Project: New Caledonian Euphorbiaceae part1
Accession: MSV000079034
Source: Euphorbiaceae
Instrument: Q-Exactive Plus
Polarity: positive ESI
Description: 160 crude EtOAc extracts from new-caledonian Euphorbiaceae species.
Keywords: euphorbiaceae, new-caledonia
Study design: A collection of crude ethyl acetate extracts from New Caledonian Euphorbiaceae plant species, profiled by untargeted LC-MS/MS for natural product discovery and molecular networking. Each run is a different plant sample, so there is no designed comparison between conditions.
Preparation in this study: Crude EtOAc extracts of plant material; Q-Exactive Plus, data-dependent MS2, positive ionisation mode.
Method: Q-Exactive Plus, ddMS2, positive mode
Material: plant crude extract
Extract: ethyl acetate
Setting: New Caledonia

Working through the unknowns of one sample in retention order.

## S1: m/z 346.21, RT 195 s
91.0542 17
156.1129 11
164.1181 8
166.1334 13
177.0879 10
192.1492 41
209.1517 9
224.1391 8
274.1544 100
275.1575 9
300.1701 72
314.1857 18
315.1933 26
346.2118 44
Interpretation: Low-mass fragments fit 166.1334 C9H16N3+, 164.1181 C9H14N3+, 156.1129 C7H14N3O+, 91.0542 C7H7+. Possible markers: 91.0542 (benzyl or tropylium). Formula: undetermined. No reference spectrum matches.

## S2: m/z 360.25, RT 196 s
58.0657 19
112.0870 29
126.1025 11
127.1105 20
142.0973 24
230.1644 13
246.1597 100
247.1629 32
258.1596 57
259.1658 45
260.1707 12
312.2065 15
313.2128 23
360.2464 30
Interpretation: Low-mass fragments fit 142.0973 C6H12N3O+, 126.1025 C6H12N3+, 112.0870 C5H10N3+, 58.0657 C3H8N+. Formula: undetermined. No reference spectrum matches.

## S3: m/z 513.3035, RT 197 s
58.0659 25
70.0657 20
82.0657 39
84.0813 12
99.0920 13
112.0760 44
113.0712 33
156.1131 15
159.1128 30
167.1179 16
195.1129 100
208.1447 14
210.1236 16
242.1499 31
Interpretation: Low-mass fragments fit 156.1131 C7H14N3O+, 113.0712 C5H9N2O+, 112.0760 C6H10NO+, 99.0920 C5H11N2+, 84.0813 C5H10N+, 82.0657 C5H8N+, 70.0657 C4H8N+, 58.0659 C3H8N+. Possible markers: 70.0657 (proline immonium). Formula: undetermined. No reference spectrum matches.
